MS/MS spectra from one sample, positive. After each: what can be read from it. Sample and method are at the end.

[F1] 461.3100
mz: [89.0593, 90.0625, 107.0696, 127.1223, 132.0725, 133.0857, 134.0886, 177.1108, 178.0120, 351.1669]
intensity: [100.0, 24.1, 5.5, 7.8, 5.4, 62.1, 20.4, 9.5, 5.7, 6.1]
Low-mass fragments fit 133.0857 C6H13O3+, 127.1223 C7H15N2+, 107.0696 C4H11O3+, 89.0593 C4H9O2+. Often a marker: 133.0857 (polyethylene glycol unit), 89.0593 (polyethylene glycol unit); isomers are possible. Ranked ion formulas (unconfirmed): C24H45O8+ (score 0.27, explains 36%). Retention time: 5.2 min.

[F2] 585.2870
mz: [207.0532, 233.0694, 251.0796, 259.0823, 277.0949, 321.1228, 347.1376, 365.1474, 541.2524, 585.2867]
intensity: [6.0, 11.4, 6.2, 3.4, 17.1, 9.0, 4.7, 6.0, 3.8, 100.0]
Composition C24H50KO13+; not identified further. This ion alone may not settle the call. Retention time: 6.8 min.

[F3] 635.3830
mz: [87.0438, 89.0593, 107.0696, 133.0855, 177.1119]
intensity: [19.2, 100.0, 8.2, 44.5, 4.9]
[M+H]+ of C28H58O15; probably HO-PEG14-OH, OCCOCCOCCOCCOCCOCCOCCOCCOCCOCCOCCOCCOCCOCCO or a near isomer. Confidence 0.81. Retention time: 6.9 min.
Ranked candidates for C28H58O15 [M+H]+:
  HO-PEG14-OH, OCCOCCOCCOCCOCCOCCOCCOCCOCCOCCOCCOCCOCCOCCO: 0.42
  none of these: 0.58
Annotated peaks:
  177.1119 C8H17O4+
  133.0855 C6H13O3+
  107.0696 C4H11O3+
  89.0593 C4H9O2+
  87.0438 C4H7O2+

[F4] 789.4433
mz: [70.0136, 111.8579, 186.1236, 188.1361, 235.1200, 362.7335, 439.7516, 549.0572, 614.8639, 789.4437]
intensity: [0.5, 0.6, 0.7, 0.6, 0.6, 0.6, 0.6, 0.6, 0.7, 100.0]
Composition C34H70NaO18+; not identified further. This ion alone may not settle the call. Retention time: 8.3 min.

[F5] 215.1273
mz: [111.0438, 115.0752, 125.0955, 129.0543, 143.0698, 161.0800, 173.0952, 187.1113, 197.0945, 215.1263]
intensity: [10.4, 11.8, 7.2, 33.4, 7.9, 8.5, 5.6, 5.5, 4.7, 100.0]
Ion formula probably C11H19O4+. This ion alone may not settle the call. Confidence 0.84. Retention time: 8.9 min.
Annotated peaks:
  215.1263 C11H19O4+ precursor
  161.0800 C7H13O4+
  143.0698 C7H11O3+
  129.0543 C6H9O3+
  125.0955 C8H13O+
  115.0752 C6H11O2+
  111.0438 C6H7O2+

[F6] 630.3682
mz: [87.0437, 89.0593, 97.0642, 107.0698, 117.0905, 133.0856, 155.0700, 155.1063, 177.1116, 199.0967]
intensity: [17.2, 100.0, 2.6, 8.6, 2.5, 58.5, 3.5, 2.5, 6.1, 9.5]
Ion formula probably C28H56NO14+. Confidence 0.64. Retention time: 10.5 min.
Annotated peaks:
  199.0967 C10H15O4+
  177.1116 C8H17O4+
  133.0856 C6H13O3+
  107.0698 C4H11O3+
  89.0593 C4H9O2+
  87.0437 C4H7O2+

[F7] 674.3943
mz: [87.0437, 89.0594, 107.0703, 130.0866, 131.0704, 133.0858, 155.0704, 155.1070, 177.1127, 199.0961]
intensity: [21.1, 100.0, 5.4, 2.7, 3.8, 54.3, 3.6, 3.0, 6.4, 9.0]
Low-mass fragments fit 133.0858 C6H13O3+, 107.0703 C4H11O3+, 89.0594 C4H9O2+, 87.0437 C4H7O2+. Often a marker: 133.0858 (polyethylene glycol unit), 89.0594 (polyethylene glycol unit); isomers are possible. Retention time: 10.6 min.

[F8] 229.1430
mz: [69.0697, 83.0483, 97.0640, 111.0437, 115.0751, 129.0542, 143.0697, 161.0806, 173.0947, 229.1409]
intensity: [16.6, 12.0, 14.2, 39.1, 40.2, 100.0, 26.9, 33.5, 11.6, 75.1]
Losses from the precursor: C5H8 to 161.0806. Low-mass fragments fit 161.0806 C7H13O4+, 143.0697 C7H11O3+, 129.0542 C6H9O3+, 115.0751 C6H11O2+, 111.0437 C6H7O2+, 69.0697 C5H9+. Ranked ion formulas (unconfirmed): C12H21O4+ (score 0.47, explains 48%). Retention time: 10.6 min.

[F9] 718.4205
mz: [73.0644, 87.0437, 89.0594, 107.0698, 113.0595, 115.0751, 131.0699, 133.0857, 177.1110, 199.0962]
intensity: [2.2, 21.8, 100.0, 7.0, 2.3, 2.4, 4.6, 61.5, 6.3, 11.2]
Ranked ion formulas (unconfirmed): C32H64NO16+ (score 0.56, explains 73%). Top candidate: [M+NH4]+ of C32H60O16. If C32H64NO16+: main product ions: 199.0962 C10H15O4+, 177.1110 C8H17O4+, 133.0857 C6H13O3+, 131.0699 C6H11O3+, 107.0698 C4H11O3+, 89.0594 C4H9O2+, 87.0437 C4H7O2+. Retention time: 10.8 min.

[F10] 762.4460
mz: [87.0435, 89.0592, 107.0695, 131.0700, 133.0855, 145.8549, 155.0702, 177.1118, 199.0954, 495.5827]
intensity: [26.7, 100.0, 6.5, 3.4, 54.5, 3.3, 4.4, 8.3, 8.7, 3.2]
Low-mass fragments fit 133.0855 C6H13O3+, 89.0592 C4H9O2+, 87.0435 C4H7O2+. Often a marker: 133.0855 (polyethylene glycol unit), 89.0592 (polyethylene glycol unit); isomers are possible. Retention time: 11.1 min.

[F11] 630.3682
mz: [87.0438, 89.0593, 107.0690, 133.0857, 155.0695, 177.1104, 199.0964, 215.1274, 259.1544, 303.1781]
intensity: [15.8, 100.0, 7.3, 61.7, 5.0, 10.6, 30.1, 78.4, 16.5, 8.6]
Ion formula probably C28H56NO14+. Confidence 0.64. Retention time: 11.1 min.
Annotated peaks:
  259.1544 C13H23O5+
  215.1274 C11H19O4+
  199.0964 C10H15O4+
  155.0695 C8H11O3+
  133.0857 C6H13O3+
  89.0593 C4H9O2+
  87.0438 C4H7O2+

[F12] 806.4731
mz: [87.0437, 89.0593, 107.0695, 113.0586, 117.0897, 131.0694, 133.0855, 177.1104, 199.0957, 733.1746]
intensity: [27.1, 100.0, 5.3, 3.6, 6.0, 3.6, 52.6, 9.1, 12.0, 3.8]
Low-mass fragments fit 133.0855 C6H13O3+, 89.0593 C4H9O2+, 87.0437 C4H7O2+. Often a marker: 133.0855 (polyethylene glycol unit), 89.0593 (polyethylene glycol unit); isomers are possible. Retention time: 11.3 min.

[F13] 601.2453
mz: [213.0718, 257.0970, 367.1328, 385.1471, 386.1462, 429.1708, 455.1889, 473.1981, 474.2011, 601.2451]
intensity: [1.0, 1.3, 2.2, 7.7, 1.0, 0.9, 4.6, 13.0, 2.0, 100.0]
No annotation. Retention time: 12.0 min.

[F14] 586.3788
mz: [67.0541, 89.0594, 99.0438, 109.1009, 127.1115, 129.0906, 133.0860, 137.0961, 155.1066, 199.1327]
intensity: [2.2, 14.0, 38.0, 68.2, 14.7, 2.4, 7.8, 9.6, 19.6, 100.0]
Ion formula probably C27H56NO12+. The call may need more than this one scan. Confidence 0.79. Retention time: 12.1 min.
Annotated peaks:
  199.1327 C11H19O3+
  155.1066 C9H15O2+
  137.0961 C9H13O+
  133.0860 C6H13O3+
  127.1115 C8H15O+
  109.1009 C8H13+
  99.0438 C5H7O2+
  89.0594 C4H9O2+

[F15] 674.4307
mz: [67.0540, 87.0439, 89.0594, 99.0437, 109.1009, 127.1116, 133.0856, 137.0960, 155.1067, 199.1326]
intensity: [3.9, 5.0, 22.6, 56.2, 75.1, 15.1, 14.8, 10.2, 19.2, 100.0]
Low-mass fragments fit 155.1067 C9H15O2+, 137.0960 C9H13O+, 133.0856 C6H13O3+, 127.1116 C8H15O+, 109.1009 C8H13+, 99.0437 C5H7O2+, 89.0594 C4H9O2+. Often a marker: 89.0594 (polyethylene glycol unit); isomers are possible. Retention time: 12.5 min.

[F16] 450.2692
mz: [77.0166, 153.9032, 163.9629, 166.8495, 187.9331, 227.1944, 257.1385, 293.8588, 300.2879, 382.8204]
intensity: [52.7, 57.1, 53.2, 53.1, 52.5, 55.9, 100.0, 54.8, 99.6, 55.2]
Ion formula probably C21H40NO9+. This ion alone may not settle the call. Retention time: 13.1 min.

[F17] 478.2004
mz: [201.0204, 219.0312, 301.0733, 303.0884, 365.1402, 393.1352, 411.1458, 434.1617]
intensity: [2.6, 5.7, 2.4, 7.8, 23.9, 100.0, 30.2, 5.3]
Ranked ion formulas (unconfirmed): C31H28NO4+ (score 0.75, explains 91%); C23H32N3O6S+ (score 0.09, explains 100%). Top candidate: [M+H]+ of C31H27NO4. Retention time: 13.7 min.

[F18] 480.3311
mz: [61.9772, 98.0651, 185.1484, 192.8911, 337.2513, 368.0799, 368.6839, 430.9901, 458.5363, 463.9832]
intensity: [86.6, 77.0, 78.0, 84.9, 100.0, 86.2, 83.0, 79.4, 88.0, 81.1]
Ion formula probably C27H46NO6+. Some main peaks are unassigned, so the spectrum may be mixed. Retention time: 14.0 min.

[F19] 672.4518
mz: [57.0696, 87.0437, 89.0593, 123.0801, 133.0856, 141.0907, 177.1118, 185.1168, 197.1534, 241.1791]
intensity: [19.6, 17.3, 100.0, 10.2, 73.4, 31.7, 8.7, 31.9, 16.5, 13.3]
Ion formula probably C32H66NO13+. The call may need more than this one scan. Confidence 0.64. Retention time: 14.2 min.
Annotated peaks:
  241.1791 C14H25O3+
  197.1534 C12H21O2+
  185.1168 C10H17O3+
  177.1118 C8H17O4+
  141.0907 C8H13O2+
  133.0856 C6H13O3+
  123.0801 C8H11O+
  89.0593 C4H9O2+
  87.0437 C4H7O2+
  57.0696 C4H9+

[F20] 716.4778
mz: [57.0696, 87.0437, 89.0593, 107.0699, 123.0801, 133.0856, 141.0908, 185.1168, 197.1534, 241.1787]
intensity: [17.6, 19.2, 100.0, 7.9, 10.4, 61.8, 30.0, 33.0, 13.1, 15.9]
Ranked ion formulas (unconfirmed): C34H70NO14+ (score 0.61, explains 92%). Top candidate: [M+NH4]+ of C34H66O14. If C34H70NO14+: assigned ions: 241.1787 C14H25O3+, 197.1534 C12H21O2+, 185.1168 C10H17O3+, 141.0908 C8H13O2+, 133.0856 C6H13O3+, 123.0801 C8H11O+, 107.0699 C4H11O3+, 89.0593 C4H9O2+, 87.0437 C4H7O2+, 57.0696 C4H9+. Retention time: 14.4 min.

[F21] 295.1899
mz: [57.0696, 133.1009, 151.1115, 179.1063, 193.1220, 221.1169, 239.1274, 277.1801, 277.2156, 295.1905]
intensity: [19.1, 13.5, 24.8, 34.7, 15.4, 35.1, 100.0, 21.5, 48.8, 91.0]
C17H27O4+; most likely C17H26O4 as [M+H]+. No structure assigned. Confidence 0.79. Retention time: 14.8 min.
Ranked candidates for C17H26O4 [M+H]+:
  CC(C)COC(=O)C1C2CC3C1OC(=O)C3(C)C2C(C)C: 0.05
  CC(C)COC(=O)C1C2CC3C(C(=O)OC31C)C2C(C)C: 0.04
  CC(C)CC12CCC3C(C)CCC4CC(=O)OC(O1)C43O2: 0.04
  none of these: 0.87
Annotated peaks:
  295.1905 C17H27O4+ precursor
  277.1801 C17H25O3+
  239.1274 C13H19O4+
  221.1169 C13H17O3+
  193.1220 C12H17O2+
  179.1063 C11H15O2+
  151.1115 C10H15O+
  133.1009 C10H13+
  57.0696 C4H9+

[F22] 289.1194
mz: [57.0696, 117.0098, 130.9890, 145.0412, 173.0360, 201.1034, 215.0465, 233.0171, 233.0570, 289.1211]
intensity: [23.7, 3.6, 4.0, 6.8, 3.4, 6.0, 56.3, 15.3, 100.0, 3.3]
Ion formula probably C15H22KO3+. This ion alone may not settle the call. Confidence 0.67. Retention time: 15.1 min.
Annotated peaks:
  289.1211 C15H22KO3+ precursor
  233.0570 C11H14KO3+
  215.0465 C11H12KO2+
  201.1034 C12H18K+
  145.0412 C8H10K+
  57.0696 C4H9+

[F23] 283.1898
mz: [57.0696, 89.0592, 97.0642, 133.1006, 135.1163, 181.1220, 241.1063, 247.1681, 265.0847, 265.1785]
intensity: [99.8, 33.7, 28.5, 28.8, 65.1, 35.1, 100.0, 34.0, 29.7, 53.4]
C16H27O4+; most likely C16H26O4 as [M+H]+. No structure assigned. Confidence 0.94. Retention time: 15.4 min.
Ranked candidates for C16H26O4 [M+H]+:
  (3,5-dihydroxy-7-methyl-1-adamantyl) 2-methylbutanoate, CCC(C)C(=O)OC12CC3(C)CC(O)(CC(O)(C3)C1)C2: 0.06
  CCC(C)C(=O)OC12CCC3CC(O)(CC(O)(C3)C1)C2: 0.03
  (1,2-dihydroxy-2-adamantyl)methyl 2-methylbutanoate, CCC(C)C(=O)OCC1(O)C2CC3CC(C2)CC1(O)C3: 0.03
  none of these: 0.88
Annotated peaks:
  265.1785 C16H25O3+
  247.1681 C16H23O2+
  181.1220 C11H17O2+
  135.1163 C10H15+
  133.1006 C10H13+
  97.0642 C6H9O+
  57.0696 C4H9+

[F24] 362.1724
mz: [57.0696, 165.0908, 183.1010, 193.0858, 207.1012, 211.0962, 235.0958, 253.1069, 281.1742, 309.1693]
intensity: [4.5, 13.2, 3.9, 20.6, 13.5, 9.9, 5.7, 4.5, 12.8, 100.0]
Ranked ion formulas (unconfirmed): C16H29NO6P+ (score 0.62, explains 91%). If C16H29NO6P+: fragment formulas: 207.1012 C12H15O3+, 193.0858 C11H13O3+, 165.0908 C10H13O2+, 57.0696 C4H9+. Retention time: 15.5 min.

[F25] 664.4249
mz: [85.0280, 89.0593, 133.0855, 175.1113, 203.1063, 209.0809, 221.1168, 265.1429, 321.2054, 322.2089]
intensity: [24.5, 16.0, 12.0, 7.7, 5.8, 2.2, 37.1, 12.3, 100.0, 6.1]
C33H62NO12+; most likely C33H58O12 as [M+NH4]+. No structure assigned. This ion alone may not settle the call. Confidence 0.81. Retention time: 16.4 min.
Annotated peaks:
  321.2054 C19H29O4+
  265.1429 C15H21O4+
  221.1168 C13H17O3+
  203.1063 C13H15O2+
  175.1113 C12H15O+
  133.0855 C6H13O3+
  89.0593 C4H9O2+
  85.0280 C4H5O2+

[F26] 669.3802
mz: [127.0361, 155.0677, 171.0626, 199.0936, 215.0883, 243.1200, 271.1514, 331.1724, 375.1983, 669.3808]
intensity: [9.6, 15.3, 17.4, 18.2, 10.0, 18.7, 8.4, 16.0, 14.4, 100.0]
C33H58NaO12+; most likely C33H58O12 as [M+Na]+. No structure assigned. Confidence 0.86. Retention time: 16.4 min.
Annotated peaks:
  669.3808 C33H58NaO12+ precursor
  375.1983 C16H32NaO8+
  331.1724 C14H28NaO7+
  271.1514 C12H24NaO5+
  243.1200 C10H20NaO5+
  215.0883 C8H16NaO5+
  199.0936 C8H16NaO4+
  171.0626 C6H12NaO4+
  155.0677 C6H12NaO3+
  127.0361 C4H8NaO3+

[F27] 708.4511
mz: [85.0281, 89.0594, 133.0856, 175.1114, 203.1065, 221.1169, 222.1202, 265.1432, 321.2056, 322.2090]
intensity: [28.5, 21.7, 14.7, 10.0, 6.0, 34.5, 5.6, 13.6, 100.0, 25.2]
Low-mass fragments fit 133.0856 C6H13O3+, 89.0594 C4H9O2+, 85.0281 C4H5O2+. Often a marker: 89.0594 (polyethylene glycol unit); isomers are possible. Retention time: 16.4 min.

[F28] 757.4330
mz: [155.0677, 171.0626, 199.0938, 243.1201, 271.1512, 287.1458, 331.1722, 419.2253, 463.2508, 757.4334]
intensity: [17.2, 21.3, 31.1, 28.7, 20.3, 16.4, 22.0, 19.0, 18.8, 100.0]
Ranked ion formulas (unconfirmed): C37H66NaO14+ (score 0.11, explains 96%). Retention time: 16.5 min.

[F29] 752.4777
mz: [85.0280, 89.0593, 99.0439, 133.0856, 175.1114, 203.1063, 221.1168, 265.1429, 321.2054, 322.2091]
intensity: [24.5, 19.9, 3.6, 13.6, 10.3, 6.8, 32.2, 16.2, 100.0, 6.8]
Ranked ion formulas (unconfirmed): C37H70NO14+ (score 0.65, explains 93%). Top candidate: [M+NH4]+ of C37H66O14. If C37H70NO14+: assigned ions: 321.2054 C19H29O4+, 265.1429 C15H21O4+, 221.1168 C13H17O3+, 203.1063 C13H15O2+, 175.1114 C12H15O+, 133.0856 C6H13O3+, 89.0593 C4H9O2+, 85.0280 C4H5O2+. Retention time: 16.5 min.

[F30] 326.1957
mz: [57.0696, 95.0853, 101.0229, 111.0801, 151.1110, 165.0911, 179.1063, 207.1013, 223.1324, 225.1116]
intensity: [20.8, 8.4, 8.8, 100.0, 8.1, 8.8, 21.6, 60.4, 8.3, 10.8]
C17H28NO5+; most likely C17H24O5 as [M+NH4]+. No structure assigned. Confidence 0.79. Retention time: 16.7 min.
Annotated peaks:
  225.1116 C12H17O4+
  223.1324 C13H19O3+
  207.1013 C12H15O3+
  179.1063 C11H15O2+
  165.0911 C10H13O2+
  151.1110 C10H15O+
  111.0801 C7H11O+
  101.0229 C4H5O3+
  95.0853 C7H11+
  57.0696 C4H9+

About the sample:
Acquired on: Q Exactive
Study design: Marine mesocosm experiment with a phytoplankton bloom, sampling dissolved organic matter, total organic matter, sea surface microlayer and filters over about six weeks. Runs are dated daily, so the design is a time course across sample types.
Run type: blank
Title: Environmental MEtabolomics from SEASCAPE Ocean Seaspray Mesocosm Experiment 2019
